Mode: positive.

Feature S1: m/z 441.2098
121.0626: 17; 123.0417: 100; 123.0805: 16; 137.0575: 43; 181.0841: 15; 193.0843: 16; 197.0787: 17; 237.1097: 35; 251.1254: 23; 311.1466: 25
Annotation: C20H34NaO9+; most likely C20H34O9 as [M+Na]+. No structure assigned. Confidence 0.79. Eluted at 581 s.
Annotated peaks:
  121.0626 C6H10NaO+
  123.0417 C5H8NaO2+
  137.0575 C6H10NaO2+
  181.0841 C8H14NaO3+
  193.0843 C9H14NaO3+
  197.0787 C8H14NaO4+
  237.1097 C11H18NaO4+
  251.1254 C12H20NaO4+
  311.1466 C14H24NaO6+

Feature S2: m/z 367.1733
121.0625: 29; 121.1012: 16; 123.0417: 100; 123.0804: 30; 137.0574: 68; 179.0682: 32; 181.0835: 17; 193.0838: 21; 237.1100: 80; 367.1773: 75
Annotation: Low-mass fragments fit 121.1012 C9H13+. Eluted at 571 s.

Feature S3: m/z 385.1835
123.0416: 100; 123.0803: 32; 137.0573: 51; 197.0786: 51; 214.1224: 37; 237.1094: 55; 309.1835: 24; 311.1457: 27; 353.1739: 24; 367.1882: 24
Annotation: Tentative composition C17H30NaO8+. Confidence 0.62. Eluted at 571 s.
Annotated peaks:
  123.0416 C5H8NaO2+
  137.0573 C6H10NaO2+
  197.0786 C8H14NaO4+
  237.1094 C11H18NaO4+

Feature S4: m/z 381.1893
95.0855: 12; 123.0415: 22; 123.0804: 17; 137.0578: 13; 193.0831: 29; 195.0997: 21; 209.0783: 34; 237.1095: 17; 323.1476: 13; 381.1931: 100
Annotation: Low-mass fragments fit 95.0855 C7H11+. Eluted at 569 s.

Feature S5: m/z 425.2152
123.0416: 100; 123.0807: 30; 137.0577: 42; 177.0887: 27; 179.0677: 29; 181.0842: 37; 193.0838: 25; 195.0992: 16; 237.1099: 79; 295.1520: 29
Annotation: C20H34NaO8+; most likely C20H34O8 as [M+Na]+. No structure assigned. Confidence 0.85. Eluted at 570 s.
Annotated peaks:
  123.0416 C5H8NaO2+
  137.0577 C6H10NaO2+
  177.0887 C9H14NaO2+
  179.0677 C8H12NaO3+
  181.0842 C8H14NaO3+
  193.0838 C9H14NaO3+
  195.0992 C9H16NaO3+
  237.1099 C11H18NaO4+
  295.1520 C14H24NaO5+

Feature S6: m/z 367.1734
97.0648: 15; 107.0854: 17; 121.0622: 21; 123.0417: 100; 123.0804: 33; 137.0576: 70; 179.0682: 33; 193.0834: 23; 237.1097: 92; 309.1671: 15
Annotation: Tentative composition C17H28NaO7+. Confidence 0.76. Eluted at 581 s.
Annotated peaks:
  97.0648 C6H9O+
  107.0854 C8H11+
  121.0622 C6H10NaO+
  123.0417 C5H8NaO2+
  137.0576 C6H10NaO2+
  179.0682 C8H12NaO3+
  193.0834 C9H14NaO3+
  237.1097 C11H18NaO4+
  309.1671 C15H26NaO5+ (loss of C2H2O2)

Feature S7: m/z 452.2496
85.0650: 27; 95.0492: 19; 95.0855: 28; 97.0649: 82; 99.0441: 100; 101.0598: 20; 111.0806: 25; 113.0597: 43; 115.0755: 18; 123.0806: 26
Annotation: C20H38NO10+; most likely C20H34O10 as [M+NH4]+. No structure assigned. Confidence 0.75. Eluted at 582 s.
Annotated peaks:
  85.0650 C5H9O+
  95.0492 C6H7O+
  95.0855 C7H11+
  97.0649 C6H9O+
  99.0441 C5H7O2+
  101.0598 C5H9O2+
  111.0806 C7H11O+
  113.0597 C6H9O2+
  115.0755 C6H11O2+

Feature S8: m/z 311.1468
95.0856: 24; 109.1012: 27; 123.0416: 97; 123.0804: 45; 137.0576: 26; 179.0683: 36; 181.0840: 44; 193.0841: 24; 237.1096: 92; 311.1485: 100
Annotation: Tentative composition C14H24NaO6+. Confidence 0.77. Eluted at 575 s.
Annotated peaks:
  95.0856 C7H11+
  109.1012 C8H13+
  123.0416 C5H8NaO2+
  137.0576 C6H10NaO2+
  179.0683 C8H12NaO3+
  181.0840 C8H14NaO3+
  193.0841 C9H14NaO3+
  237.1096 C11H18NaO4+ (loss of C3H6O2)
  311.1485 C14H24NaO6+ (precursor)

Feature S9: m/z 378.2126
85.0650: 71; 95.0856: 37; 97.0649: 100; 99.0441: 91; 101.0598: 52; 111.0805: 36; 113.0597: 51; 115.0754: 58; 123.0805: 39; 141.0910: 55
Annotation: C17H32NO8+; most likely C17H28O8 as [M+NH4]+. No structure assigned. Confidence 0.76. Eluted at 579 s.
Annotated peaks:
  85.0650 C5H9O+
  95.0856 C7H11+
  97.0649 C6H9O+
  99.0441 C5H7O2+
  101.0598 C5H9O2+
  111.0805 C7H11O+
  113.0597 C6H9O2+
  115.0754 C6H11O2+
  141.0910 C8H13O2+
Ranked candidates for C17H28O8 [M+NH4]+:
  22% C(OCC(COCC1CO1)(COCC1CO1)COCC1CO1)C1CO1
  78% none of these

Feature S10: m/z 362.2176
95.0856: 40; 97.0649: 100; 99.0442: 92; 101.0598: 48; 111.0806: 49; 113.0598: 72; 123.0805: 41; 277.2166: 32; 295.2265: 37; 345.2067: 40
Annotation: C17H32NO7+; most likely C17H28O7 as [M+NH4]+. No structure assigned. Confidence 0.81. Eluted at 577 s.
Annotated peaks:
  95.0856 C7H11+
  97.0649 C6H9O+
  99.0442 C5H7O2+
  101.0598 C5H9O2+
  111.0806 C7H11O+
  113.0598 C6H9O2+

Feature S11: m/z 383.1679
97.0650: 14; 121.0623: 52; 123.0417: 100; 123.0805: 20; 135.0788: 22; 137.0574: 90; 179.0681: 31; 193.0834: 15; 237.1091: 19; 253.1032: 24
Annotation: Tentative composition C17H28NaO8+. Confidence 0.76. Eluted at 580 s.
Annotated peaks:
  97.0650 C6H9O+
  121.0623 C6H10NaO+
  123.0417 C5H8NaO2+
  135.0788 C7H12NaO+
  137.0574 C6H10NaO2+
  179.0681 C8H12NaO3+
  193.0834 C9H14NaO3+
  237.1091 C11H18NaO4+

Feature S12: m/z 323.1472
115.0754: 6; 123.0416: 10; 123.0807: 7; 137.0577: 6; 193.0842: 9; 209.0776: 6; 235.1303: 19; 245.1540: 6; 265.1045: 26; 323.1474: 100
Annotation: C15H24NaO6+; most likely C15H24O6 as [M+Na]+. No structure assigned. A better scan would help confirm this. Confidence 0.85. Eluted at 570 s.
Annotated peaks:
  115.0754 C6H11O2+
  123.0416 C5H8NaO2+
  137.0577 C6H10NaO2+
  193.0842 C9H14NaO3+
  209.0776 C9H14NaO4+
  235.1303 C12H20NaO3+ (loss of C3H4O3)
  265.1045 C12H18NaO5+ (loss of C3H6O)
  323.1474 C15H24NaO6+ (precursor)

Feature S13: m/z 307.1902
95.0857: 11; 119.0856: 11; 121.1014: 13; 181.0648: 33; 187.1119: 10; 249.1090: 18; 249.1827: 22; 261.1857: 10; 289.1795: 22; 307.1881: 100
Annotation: Mass differences fit H2O to 289.1795, CH2O2 to 261.1857. Low-mass fragments fit 121.1014 C9H13+, 119.0856 C9H11+, 95.0857 C7H11+. Eluted at 580 s.

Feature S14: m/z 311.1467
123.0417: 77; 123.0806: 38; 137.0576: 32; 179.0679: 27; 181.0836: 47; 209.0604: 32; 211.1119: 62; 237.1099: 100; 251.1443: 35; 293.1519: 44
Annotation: C14H24NaO6+; most likely C14H24O6 as [M+Na]+. No structure assigned. Confidence 0.90. Eluted at 567 s.
Annotated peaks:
  123.0417 C5H8NaO2+
  137.0576 C6H10NaO2+
  179.0679 C8H12NaO3+
  181.0836 C8H14NaO3+
  237.1099 C11H18NaO4+ (loss of C3H6O2)

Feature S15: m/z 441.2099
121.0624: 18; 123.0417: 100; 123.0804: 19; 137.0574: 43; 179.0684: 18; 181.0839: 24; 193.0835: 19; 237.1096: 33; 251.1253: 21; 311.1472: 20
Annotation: C20H34NaO9+; most likely C20H34O9 as [M+Na]+. No structure assigned. Confidence 0.85. Eluted at 573 s.
Annotated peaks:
  121.0624 C6H10NaO+
  123.0417 C5H8NaO2+
  137.0574 C6H10NaO2+
  179.0684 C8H12NaO3+
  181.0839 C8H14NaO3+
  193.0835 C9H14NaO3+
  237.1096 C11H18NaO4+
  251.1253 C12H20NaO4+
  311.1472 C14H24NaO6+

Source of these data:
Source given for the study: environmental samples
MS platform: Q Exactive
Material: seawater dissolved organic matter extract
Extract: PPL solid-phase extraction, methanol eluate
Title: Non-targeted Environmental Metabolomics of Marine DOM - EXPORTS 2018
